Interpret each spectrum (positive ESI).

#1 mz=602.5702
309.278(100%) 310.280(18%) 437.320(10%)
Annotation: Ion formula probably C36H76NO5+. This scan alone may not settle the call. Observed at 10.6 min.

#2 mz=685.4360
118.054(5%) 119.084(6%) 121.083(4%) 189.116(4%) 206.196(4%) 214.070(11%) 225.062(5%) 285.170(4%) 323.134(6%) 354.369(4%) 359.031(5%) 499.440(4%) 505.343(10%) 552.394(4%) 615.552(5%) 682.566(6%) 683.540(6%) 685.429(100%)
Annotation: Reads as siloxane background ion. This scan alone may not settle the call. Confidence 0.93. Observed at 10.7 min.

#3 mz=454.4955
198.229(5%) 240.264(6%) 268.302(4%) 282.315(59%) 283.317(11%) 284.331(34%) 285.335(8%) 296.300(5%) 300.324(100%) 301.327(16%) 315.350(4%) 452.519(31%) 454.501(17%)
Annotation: Ion formula probably C30H64NO+. This scan alone may not settle the call. Observed at 10.7 min.

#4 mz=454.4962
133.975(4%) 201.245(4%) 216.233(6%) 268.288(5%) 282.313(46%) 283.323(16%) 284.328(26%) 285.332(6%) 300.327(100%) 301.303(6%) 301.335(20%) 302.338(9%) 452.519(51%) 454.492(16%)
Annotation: Ion formula probably C30H64NO+. This scan alone may not settle the call. Observed at 10.7 min.

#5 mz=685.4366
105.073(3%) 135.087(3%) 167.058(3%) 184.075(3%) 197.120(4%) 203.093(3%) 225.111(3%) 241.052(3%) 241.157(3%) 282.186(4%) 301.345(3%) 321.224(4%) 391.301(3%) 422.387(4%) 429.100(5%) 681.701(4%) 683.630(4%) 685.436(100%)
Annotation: Reads as siloxane background ion. This scan alone may not settle the call. Confidence 0.93. Observed at 10.7 min.

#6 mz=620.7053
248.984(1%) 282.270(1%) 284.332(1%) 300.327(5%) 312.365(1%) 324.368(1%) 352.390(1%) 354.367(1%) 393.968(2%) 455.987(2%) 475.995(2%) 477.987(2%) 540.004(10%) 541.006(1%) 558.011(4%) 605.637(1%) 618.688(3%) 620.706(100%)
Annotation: Reads as inorganic or metal-containing ion. This scan alone may not settle the call. Confidence 0.78. Observed at 10.7 min.

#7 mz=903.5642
160.887(7%) 460.220(6%) 515.249(16%) 516.231(6%)[C33H30N3O3+] 519.246(7%)[C32H31N4O3+] 520.249(15%) 575.268(57%)[C35H35N4O4+] 576.261(28%) 577.273(10%) 660.293(7%) 661.164(8%) 661.306(100%)[C39H41N4O6+] 662.300(56%)[C40H42N2O7+•] 663.337(7%)[C42H47O7+] 871.526(6%) 872.540(8%) 886.539(7%)[C55H72N3O7+ (loss of NH3)] 903.563(18%)[precursor]
Annotation: Ion formula probably C55H75N4O7+. This spectrum alone may not be enough to confirm it. Confidence 0.53. Observed at 10.8 min.

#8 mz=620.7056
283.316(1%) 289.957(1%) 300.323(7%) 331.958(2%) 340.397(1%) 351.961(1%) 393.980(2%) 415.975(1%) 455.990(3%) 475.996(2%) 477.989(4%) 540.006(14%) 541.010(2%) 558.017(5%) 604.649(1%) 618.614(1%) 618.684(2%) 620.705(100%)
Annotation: Reads as inorganic or metal-containing ion. This scan alone may not settle the call. Confidence 0.76. Observed at 10.7 min.

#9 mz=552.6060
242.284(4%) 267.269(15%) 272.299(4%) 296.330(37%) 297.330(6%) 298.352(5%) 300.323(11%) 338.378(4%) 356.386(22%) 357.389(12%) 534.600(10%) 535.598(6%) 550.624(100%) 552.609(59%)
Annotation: Ion formula probably C37H78NO+. Observed at 10.6 min.

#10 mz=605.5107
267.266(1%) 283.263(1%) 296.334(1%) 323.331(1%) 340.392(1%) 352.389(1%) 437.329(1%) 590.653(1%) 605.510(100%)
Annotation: Ion formula probably C36H70NaO5+. Observed at 10.6 min.

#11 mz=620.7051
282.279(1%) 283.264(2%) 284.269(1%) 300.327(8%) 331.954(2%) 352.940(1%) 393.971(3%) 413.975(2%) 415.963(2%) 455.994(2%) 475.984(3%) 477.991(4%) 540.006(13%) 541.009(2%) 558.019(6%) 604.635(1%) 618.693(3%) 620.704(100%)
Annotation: Reads as inorganic or metal-containing ion. This scan alone may not settle the call. Confidence 0.78. Observed at 10.6 min.

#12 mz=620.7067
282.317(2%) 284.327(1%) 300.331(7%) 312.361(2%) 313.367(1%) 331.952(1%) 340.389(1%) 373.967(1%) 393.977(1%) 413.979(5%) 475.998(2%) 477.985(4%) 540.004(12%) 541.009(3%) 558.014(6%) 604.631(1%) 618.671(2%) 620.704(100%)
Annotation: Reads as inorganic or metal-containing ion. This scan alone may not settle the call. Confidence 0.72. Observed at 10.7 min.

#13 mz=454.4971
112.117(5%) 173.126(4%) 200.198(4%) 216.235(5%)[C13H30NO+] 228.233(8%)[C14H30NO+] 230.234(5%) 269.303(6%) 281.108(4%) 282.317(70%)[C19H40N+ (loss of C11H24O)] 283.324(5%) 284.332(35%)[C19H42N+ (loss of C11H22O)] 285.332(7%) 296.291(7%) 300.327(100%)[C19H42NO+ (loss of C11H22)] 301.331(27%) 330.203(4%) 435.475(6%) 452.520(62%)
Annotation: Ion formula probably C30H64NO+. This scan alone may not settle the call. Confidence 0.79. Observed at 10.6 min.

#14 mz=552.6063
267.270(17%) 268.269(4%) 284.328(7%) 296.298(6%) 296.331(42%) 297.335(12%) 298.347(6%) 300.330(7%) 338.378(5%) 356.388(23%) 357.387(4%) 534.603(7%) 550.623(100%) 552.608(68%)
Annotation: Ion formula probably C37H78NO+. Observed at 10.6 min.

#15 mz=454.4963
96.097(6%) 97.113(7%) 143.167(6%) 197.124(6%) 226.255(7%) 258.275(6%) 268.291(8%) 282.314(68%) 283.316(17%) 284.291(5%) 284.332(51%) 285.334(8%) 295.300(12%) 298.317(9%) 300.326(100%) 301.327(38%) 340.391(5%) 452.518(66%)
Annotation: Ion formula probably C30H64NO+. This scan alone may not settle the call. Observed at 10.7 min.

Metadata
Organism: Trachymyrmex septentrionalis
Instrument: impact
Extract: dichloromethane-methanol 2:1
Treatment: control (PBS)
Data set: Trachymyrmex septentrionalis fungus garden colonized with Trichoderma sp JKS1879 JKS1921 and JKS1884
